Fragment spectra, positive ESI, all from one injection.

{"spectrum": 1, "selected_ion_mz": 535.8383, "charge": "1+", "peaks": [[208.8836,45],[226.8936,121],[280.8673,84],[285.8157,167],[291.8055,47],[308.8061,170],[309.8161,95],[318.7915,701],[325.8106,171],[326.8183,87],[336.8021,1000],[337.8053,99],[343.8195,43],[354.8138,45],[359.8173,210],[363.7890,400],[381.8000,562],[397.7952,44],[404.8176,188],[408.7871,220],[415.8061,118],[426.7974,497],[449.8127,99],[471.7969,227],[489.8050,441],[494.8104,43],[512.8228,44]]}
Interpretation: Reads as inorganic or metal-containing ion. Estimated probability 0.80. RT 11.4 min.

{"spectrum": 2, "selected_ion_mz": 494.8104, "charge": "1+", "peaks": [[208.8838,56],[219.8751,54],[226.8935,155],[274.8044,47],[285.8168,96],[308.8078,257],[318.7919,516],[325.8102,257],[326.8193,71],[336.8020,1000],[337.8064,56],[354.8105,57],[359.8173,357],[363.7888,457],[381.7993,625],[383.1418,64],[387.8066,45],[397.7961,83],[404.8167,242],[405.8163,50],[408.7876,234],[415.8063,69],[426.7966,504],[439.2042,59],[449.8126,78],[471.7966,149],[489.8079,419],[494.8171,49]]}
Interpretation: Reads as inorganic or metal-containing ion. Estimated probability 0.80. RT 11.3 min.

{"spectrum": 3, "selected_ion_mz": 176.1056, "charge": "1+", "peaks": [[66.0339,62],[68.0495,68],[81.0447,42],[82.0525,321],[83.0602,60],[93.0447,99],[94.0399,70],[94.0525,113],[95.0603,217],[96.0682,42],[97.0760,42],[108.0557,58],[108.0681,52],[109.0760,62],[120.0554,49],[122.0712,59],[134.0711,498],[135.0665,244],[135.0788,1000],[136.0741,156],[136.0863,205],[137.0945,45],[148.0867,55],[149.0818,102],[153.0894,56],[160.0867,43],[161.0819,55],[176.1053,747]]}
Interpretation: Small ions: 161.0819 C8H9N4+, 149.0818 C7H9N4+, 148.0867 C8H10N3+, 135.0665 C6H7N4+, 134.0711 C7H8N3+, 122.0712 C6H8N3+, 109.0760 C6H9N2+, 108.0557 C5H6N3+, 68.0495 C4H6N+, 66.0339 C4H4N+. No formula scored well. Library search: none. RT 11.4 min.

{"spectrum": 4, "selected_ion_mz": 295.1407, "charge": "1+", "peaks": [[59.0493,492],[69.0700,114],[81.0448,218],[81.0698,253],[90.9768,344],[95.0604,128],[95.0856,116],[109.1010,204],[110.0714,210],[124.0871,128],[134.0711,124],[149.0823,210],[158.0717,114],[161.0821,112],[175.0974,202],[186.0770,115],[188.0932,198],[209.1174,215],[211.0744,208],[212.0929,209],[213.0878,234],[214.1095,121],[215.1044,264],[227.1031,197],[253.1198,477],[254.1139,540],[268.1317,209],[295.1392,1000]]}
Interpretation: Precursor loses C6H10O4 to 149.0823. Small ions: 161.0821 C8H9N4+, 149.0823 C7H9N4+, 134.0711 C7H8N3+, 124.0871 C6H10N3+, 110.0714 C5H8N3+, 109.1010 C8H13+, 95.0856 C7H11+, 95.0604 C5H7N2+, 81.0698 C6H9+, 81.0448 C4H5N2+, 69.0700 C5H9+, 59.0493 C3H7O+. No formula scored well. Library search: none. RT 11.5 min.

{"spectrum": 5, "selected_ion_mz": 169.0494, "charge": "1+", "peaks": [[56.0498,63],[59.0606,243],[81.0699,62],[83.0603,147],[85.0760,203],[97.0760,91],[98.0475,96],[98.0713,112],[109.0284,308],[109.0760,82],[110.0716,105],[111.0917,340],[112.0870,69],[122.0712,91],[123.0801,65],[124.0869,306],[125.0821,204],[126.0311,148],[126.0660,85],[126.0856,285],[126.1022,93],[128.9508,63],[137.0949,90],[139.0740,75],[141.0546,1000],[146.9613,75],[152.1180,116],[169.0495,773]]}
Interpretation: Ion C8H9O4+, likely [M+H]+ of C8H8O4; structure open. RT 11.4 min.

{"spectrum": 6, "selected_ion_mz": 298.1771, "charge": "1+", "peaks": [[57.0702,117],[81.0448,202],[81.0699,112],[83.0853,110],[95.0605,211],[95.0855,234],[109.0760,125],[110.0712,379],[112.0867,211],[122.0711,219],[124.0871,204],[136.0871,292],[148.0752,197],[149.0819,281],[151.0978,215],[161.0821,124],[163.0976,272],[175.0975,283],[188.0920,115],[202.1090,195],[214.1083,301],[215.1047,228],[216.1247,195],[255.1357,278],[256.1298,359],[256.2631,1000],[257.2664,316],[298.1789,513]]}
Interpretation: Precursor loses C3H6 to 256.1298. Small ions: 163.0976 C8H11N4+, 161.0821 C8H9N4+, 151.0978 C7H11N4+, 149.0819 C7H9N4+, 148.0752 C9H10NO+, 136.0871 C7H10N3+, 124.0871 C6H10N3+, 122.0711 C6H8N3+, 112.0867 C5H10N3+, 110.0712 C5H8N3+, 109.0760 C6H9N2+, 95.0855 C7H11+, 95.0605 C5H7N2+, 83.0853 C6H11+, 81.0699 C6H9+, 81.0448 C4H5N2+, 57.0702 C4H9+. No formula scored well. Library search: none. RT 11.4 min.

{"spectrum": 7, "selected_ion_mz": 248.1141, "charge": "1+", "peaks": [[59.0606,63,"C2H7N2+"],[95.0604,81,"C5H7N2+"],[97.0759,59,"C5H9N2+"],[109.0759,58,"C6H9N2+"],[110.0714,90,"C5H8N3+"],[112.0869,101,"C5H10N3+"],[120.0555,59,"C6H6N3+"],[122.0714,63,"C6H8N3+"],[124.0869,969,"C6H10N3+"],[125.0905,82],[136.0869,73,"C7H10N3+"],[137.0821,540,"C6H9N4+"],[138.1021,56,"C7H12N3+"],[148.0863,59,"C8H10N3+"],[151.0977,57,"C7H11N4+ loss of C4H3NO2"],[161.0821,1000,"C8H9N4+ loss of C3H5NO2"],[162.0866,56],[163.0979,62,"C8H11N4+ loss of C3H3NO2"],[165.0770,135,"C7H9N4O+ loss of C4H5NO"],[165.1132,74,"C8H13N4+ loss of C3HNO2"],[179.0926,856,"C8H11N4O+ loss of C3H3NO"],[180.0967,52],[189.1126,62,"C10H13N4+ loss of CHNO2"],[202.1091,144,"C10H12N5+ loss of CH2O2"],[205.1202,71],[206.1395,86],[207.0865,133,"C9H11N4O2+ loss of C2H3N"],[220.1192,348,"C10H14N5O+ loss of CO"]]}
Interpretation: Best ion formula, uncertain: C11H14N5O2+. Estimated probability 0.61. RT 11.4 min.

{"spectrum": 8, "selected_ion_mz": 220.1552, "charge": "1+", "peaks": [[59.0606,130,"C2H7N2+"],[83.0603,122,"C4H7N2+"],[95.0602,173,"C5H7N2+"],[97.0758,154,"C5H9N2+"],[98.0711,126,"C4H8N3+"],[109.0759,206,"C6H9N2+"],[110.0712,334,"C5H8N3+"],[111.0915,290,"C6H11N2+"],[112.0868,455,"C5H10N3+"],[124.0869,176,"C6H10N3+ loss of C5H8N2"],[134.0713,104,"C7H8N3+ loss of C4H10N2"],[136.0868,419,"C7H10N3+ loss of C4H8N2"],[137.0820,674,"C6H9N4+ loss of C5H9N"],[137.0940,107,"C7H11N3+•"],[138.1023,254,"C7H12N3+ loss of C4H6N2"],[149.0820,105,"C7H9N4+ loss of C4H9N"],[150.1022,104,"C8H12N3+ loss of C3H6N2"],[151.0971,188,"C7H11N4+ loss of C4H7N"],[161.0817,247,"C8H9N4+ loss of C3H9N"],[162.1023,198,"C9H12N3+ loss of C2H6N2"],[163.0973,109,"C8H11N4+ loss of C3H7N"],[177.1132,319],[178.1083,524,"C8H12N5+ loss of C3H6"],[179.0925,1000],[179.1275,192],[202.1085,149],[203.1288,173,"C11H15N4+ loss of NH3"],[220.1554,661,"precursor"]]}
Interpretation: Best ion formula, uncertain: C11H18N5+. Estimated probability 0.52. RT 11.3 min.

{"spectrum": 9, "selected_ion_mz": 220.1187, "charge": "1+", "peaks": [[59.0606,211,"C2H7N2+"],[83.0604,139,"C4H7N2+"],[85.0760,119,"C4H9N2+"],[95.0603,173,"C5H7N2+"],[97.0760,162,"C5H9N2+"],[98.0712,140,"C4H8N3+"],[109.0760,202,"C6H9N2+"],[110.0713,375,"C5H8N3+"],[111.0916,256,"C6H11N2+"],[112.0870,403,"C5H10N3+"],[122.0712,146,"C6H8N3+ loss of C4H6N2O"],[124.0870,165,"C6H10N3+ loss of C4H4N2O"],[134.0713,118,"C7H8N3+ loss of C3H6N2O"],[136.0869,457,"C7H10N3+ loss of C3H4N2O"],[137.0821,772,"C6H9N4+ loss of C4H5NO"],[138.1024,218,"C7H12N3+ loss of C3H2N2O"],[149.0819,122,"C7H9N4+ loss of C3H5NO"],[151.0977,208,"C7H11N4+ loss of C3H3NO"],[161.0819,268,"C8H9N4+ loss of C2H5NO"],[162.1025,207,"C9H12N3+ loss of CH2N2O"],[175.0976,117,"C9H11N4+ loss of CH3NO"],[177.1134,370],[178.1084,622,"C8H12N5+ loss of C2H2O"],[179.0926,1000,"C8H11N4O+ loss of C2H3N"],[179.1282,181],[202.1083,212,"C10H12N5+ loss of H2O"],[203.1285,201],[220.1191,419,"precursor"]]}
Interpretation: Best ion formula, uncertain: C10H14N5O+. Estimated probability 0.69. RT 11.4 min.

{"spectrum": 10, "selected_ion_mz": 229.1194, "charge": "1+", "peaks": [[67.0544,136,"C5H7+"],[69.0701,96,"C5H9+"],[81.0447,113,"C4H5N2+"],[81.0699,207,"C6H9+"],[83.0855,186],[95.0855,469,"C7H11+"],[97.1011,114],[106.0400,104,"C5H4N3+"],[109.1012,273],[110.0714,131,"C5H8N3+"],[111.0803,86],[120.0558,102,"C6H6N3+"],[122.0713,116,"C6H8N3+"],[134.0711,89,"C7H8N3+ loss of C4H5N3"],[146.0709,128,"C8H8N3+ loss of C3H5N3"],[147.0665,448,"C7H7N4+ loss of C4H6N2"],[148.0741,91,"C7H8N4+•"],[148.0867,90,"C8H10N3+ loss of C3H3N3"],[149.0821,154,"C7H9N4+ loss of C4H4N2"],[161.0819,215,"C8H9N4+ loss of C3H4N2"],[175.1481,249],[187.0978,345,"C10H11N4+ loss of CH2N2"],[188.0925,774,"C9H10N5+ loss of C2H3N"],[189.1003,143,"C9H11N5+•"],[193.1589,132],[202.1089,203,"C10H12N5+ loss of HCN"],[212.0934,103,"C11H10N5+ loss of NH3"],[229.1194,1000,"precursor"]]}
Interpretation: Best ion formula, uncertain: C11H13N6+. The call may need more than this one scan. Estimated probability 0.68. RT 11.5 min.

{"spectrum": 11, "selected_ion_mz": 156.0766, "charge": "1+", "peaks": [[59.0606,43,"C2H7N2+ loss of C4H3NO2"],[69.0448,424,"C3H5N2+ loss of C3H5NO2"],[69.0699,50,"C5H9+ loss of CHN3O2"],[70.0651,83,"C4H8N+ loss of C2H2N2O2"],[72.0808,86,"C4H10N+ loss of C2N2O2"],[85.0396,45,"C3H5N2O+ loss of C3H5NO"],[85.0759,76,"C4H9N2+ loss of C2HNO2"],[87.0916,45],[97.0651,56],[97.0760,162,"C5H9N2+ loss of CHNO2"],[98.0474,1000],[98.0712,44,"C4H8N3+ loss of C2H2O2"],[98.0963,121],[109.0760,63],[110.0712,819,"C5H8N3+ histidine immonium"],[111.0916,140],[112.0870,107,"C5H10N3+ loss of CO2"],[113.1071,55],[114.0662,93,"C4H8N3O+ loss of C2H2O"],[114.0913,79],[114.1025,202],[115.0501,75,"C4H7N2O2+ loss of C2H3N"],[138.1024,152],[139.0740,806,"C6H9N3O+•"],[139.1222,68],[156.0767,70,"precursor"]]}
Interpretation: [M+H]+ of C6H9N3O2, probably histidine, NC(Cc1c[nH]cn1)C(=O)O. Estimated probability 0.76. RT 11.3 min.
Structure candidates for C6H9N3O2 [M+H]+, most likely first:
  histidine, NC(Cc1c[nH]cn1)C(=O)O, p=0.76
  something else, p=0.24

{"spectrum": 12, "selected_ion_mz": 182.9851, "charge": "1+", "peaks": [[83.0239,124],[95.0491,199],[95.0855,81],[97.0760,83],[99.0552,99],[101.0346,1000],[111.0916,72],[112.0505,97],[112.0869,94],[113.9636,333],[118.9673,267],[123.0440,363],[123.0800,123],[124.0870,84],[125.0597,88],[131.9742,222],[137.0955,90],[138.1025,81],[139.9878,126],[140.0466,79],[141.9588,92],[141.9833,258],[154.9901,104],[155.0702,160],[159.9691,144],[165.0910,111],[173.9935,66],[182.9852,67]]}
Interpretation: Precursor loses CO to 154.9901. No formula scored well. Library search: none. RT 11.5 min.

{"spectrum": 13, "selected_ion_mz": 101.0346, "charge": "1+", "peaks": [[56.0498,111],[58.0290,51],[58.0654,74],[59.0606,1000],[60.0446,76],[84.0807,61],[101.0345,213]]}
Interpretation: Ion C3H5N2O2+, likely [M+H]+ of C3H4N2O2; structure open. Some main peaks are unassigned, so the spectrum may be mixed. RT 11.5 min.

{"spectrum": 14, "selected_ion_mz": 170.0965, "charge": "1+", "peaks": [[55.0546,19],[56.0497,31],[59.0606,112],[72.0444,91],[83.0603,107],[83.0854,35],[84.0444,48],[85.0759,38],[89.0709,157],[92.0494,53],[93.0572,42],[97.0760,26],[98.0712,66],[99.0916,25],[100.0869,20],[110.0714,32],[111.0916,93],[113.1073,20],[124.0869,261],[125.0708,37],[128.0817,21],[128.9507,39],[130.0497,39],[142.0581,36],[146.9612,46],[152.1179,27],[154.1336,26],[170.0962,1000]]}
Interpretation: Best ion formula, uncertain: C12H12N+. RT 11.3 min.

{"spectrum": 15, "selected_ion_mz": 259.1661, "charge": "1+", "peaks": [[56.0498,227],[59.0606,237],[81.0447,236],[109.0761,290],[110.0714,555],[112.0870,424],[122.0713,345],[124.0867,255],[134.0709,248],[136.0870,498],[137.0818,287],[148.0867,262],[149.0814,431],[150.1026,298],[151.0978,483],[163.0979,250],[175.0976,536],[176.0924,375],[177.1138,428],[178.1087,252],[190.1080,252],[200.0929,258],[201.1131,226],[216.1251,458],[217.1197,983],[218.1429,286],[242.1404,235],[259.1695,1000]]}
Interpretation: Precursor loses NH3 to 242.1404, C3H6 to 217.1197, C3H9N to 200.0929. Small ions: 163.0979 C8H11N4+, 151.0978 C7H11N4+, 150.1026 C8H12N3+, 148.0867 C8H10N3+, 137.0818 C6H9N4+, 136.0870 C7H10N3+, 134.0709 C7H8N3+, 124.0867 C6H10N3+, 122.0713 C6H8N3+, 112.0870 C5H10N3+, 110.0714 C5H8N3+, 109.0761 C6H9N2+, 81.0447 C4H5N2+, 59.0606 C2H7N2+, 56.0498 C3H6N+. Ranked ion formulas (unconfirmed): C13H19N6+, score 0.20. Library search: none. RT 11.5 min.

{"spectrum": 16, "selected_ion_mz": 282.1453, "charge": "1+", "peaks": [[57.0701,205,"C4H9+"],[69.0699,208,"C5H9+"],[81.0448,93,"C4H5N2+"],[81.0698,267,"C6H9+"],[83.0854,203,"C6H11+"],[87.0438,98,"C4H7O2+"],[89.0596,186,"C4H9O2+"],[95.0604,182,"C5H7N2+"],[95.0854,242,"C7H11+"],[97.1012,97,"C7H13+"],[99.0441,181,"C5H7O2+"],[110.0715,304,"C5H8N3+"],[120.0554,97,"C6H6N3+"],[134.0710,195,"C7H8N3+"],[147.0665,179],[149.0819,228],[159.0661,152],[161.0819,167],[163.0980,94],[173.0819,236],[175.0976,180],[200.0920,328,"C9H14NO4+ loss of C4H6N2"],[202.1084,173],[214.1080,238,"C10H16NO4+ loss of C3H4N2"],[240.1244,206],[241.1201,698],[255.1361,166],[282.1459,1000,"precursor"]]}
Interpretation: Best ion formula, uncertain: C13H20N3O4+. The call may need more than this one scan. Estimated probability 0.50. RT 11.4 min.

{"spectrum": 17, "selected_ion_mz": 238.1294, "charge": "1+", "peaks": [[56.0497,501,"C3H6N+"],[57.0701,357,"C4H9+"],[59.0607,558,"C2H7N2+"],[70.0651,404,"C4H8N+"],[81.0698,560,"C6H9+"],[83.0603,353,"C4H7N2+"],[85.0759,595,"C4H9N2+"],[89.0595,747],[95.0854,496,"C7H11+"],[97.0759,390,"C5H9N2+"],[107.0856,349],[109.0759,440,"C6H9N2+"],[109.1009,484],[110.0713,1000,"C5H8N3+"],[111.0915,662,"C6H11N2+"],[112.0873,753,"C5H10N3+"],[124.0870,572,"C6H10N3+"],[133.0856,402],[136.0867,362,"C7H10N3+"],[138.0661,347,"C6H8N3O+"],[149.0819,381,"C7H9N4+ loss of C3H7NO2"],[150.1023,561,"C8H12N3+ loss of C2H4N2O2"],[151.0975,767,"C7H11N4+ loss of C3H5NO2"],[179.1289,500,"C9H15N4+ loss of CHNO2"],[192.1240,593,"C9H14N5+ loss of CH2O2"],[197.0814,417],[198.0773,753],[199.0849,385]]}
Interpretation: Best ion formula, uncertain: C10H16N5O2+. Another ion of the same compound would help confirm this. Estimated probability 0.79. RT 11.4 min.

{"spectrum": 18, "selected_ion_mz": 257.1503, "charge": "1+", "peaks": [[56.0498,189,"C3H6N+"],[81.0448,299,"C4H5N2+"],[95.0604,178,"C5H7N2+"],[107.0603,175,"C6H7N2+"],[109.0761,225,"C6H9N2+"],[110.0714,468,"C5H8N3+"],[111.0794,229],[112.0875,193,"C5H10N3+"],[122.0713,280,"C6H8N3+"],[134.0710,293,"C7H8N3+"],[135.0663,176,"C6H7N4+"],[136.0870,344,"C7H10N3+"],[137.0820,231,"C6H9N4+"],[148.0867,354,"C8H10N3+"],[149.0823,363,"C7H9N4+"],[161.0813,262,"C8H9N4+ loss of C5H8N2"],[163.0984,198,"C8H11N4+ loss of C5H6N2"],[173.0817,278,"C9H9N4+ loss of C4H8N2"],[174.0765,220,"C8H8N5+ loss of C5H9N"],[175.0977,623,"C9H11N4+ loss of C4H6N2"],[176.0929,229,"C8H10N5+ loss of C5H7N"],[188.0928,251,"C9H10N5+ loss of C4H7N"],[214.1082,390,"C11H12N5+ loss of C2H5N"],[215.1044,703,"C10H11N6+ loss of C3H6"],[216.1086,206],[216.1242,468,"C11H14N5+ loss of C2H3N"],[217.1184,972],[257.1509,1000,"precursor"]]}
Interpretation: Best ion formula, uncertain: C13H17N6+. Another ion of the same compound would help confirm this. Estimated probability 0.83. RT 11.5 min.

{"spectrum": 19, "selected_ion_mz": 217.1194, "charge": "1+", "peaks": [[60.0559,151],[81.0447,94,"C4H5N2+"],[83.0603,67,"C4H7N2+"],[95.0602,89,"C5H7N2+"],[97.0760,79,"C5H9N2+"],[107.0604,72,"C6H7N2+"],[109.0760,72,"C6H9N2+"],[110.0713,195,"C5H8N3+"],[111.0791,81],[122.0712,94,"C6H8N3+ loss of C4H5N3"],[133.0758,108,"C8H9N2+ loss of C2H4N4"],[134.0712,278,"C7H8N3+ loss of C3H5N3"],[135.0665,195,"C6H7N4+ loss of C4H6N2"],[136.0743,85],[136.0869,110,"C7H10N3+ loss of C3H3N3"],[137.0822,67,"C6H9N4+ loss of C4H4N2"],[148.0866,90,"C8H10N3+ loss of C2H3N3"],[149.0820,211,"C7H9N4+ loss of C3H4N2"],[158.0712,155,"C9H8N3+ loss of CH5N3"],[163.0975,74,"C8H11N4+ loss of C2H2N2"],[175.0976,581,"C9H11N4+ loss of CH2N2"],[176.0931,435,"C8H10N5+ loss of C2H3N"],[176.1055,87,"C9H12N4+•"],[177.1005,176,"C8H11N5+•"],[177.1136,75],[190.1084,81,"C9H12N5+ loss of HCN"],[200.0935,93,"C10H10N5+ loss of NH3"],[217.1201,1000,"precursor"]]}
Interpretation: Best ion formula, uncertain: C10H13N6+. Estimated probability 0.74. RT 11.4 min.

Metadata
Source given for the study: built environment
Instrument: Q Exactive
Study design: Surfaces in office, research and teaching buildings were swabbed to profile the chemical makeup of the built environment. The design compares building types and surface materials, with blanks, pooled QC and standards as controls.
Extract: 50% ethanol
Method: C18 positive ESI Q Exactive Plus
Title: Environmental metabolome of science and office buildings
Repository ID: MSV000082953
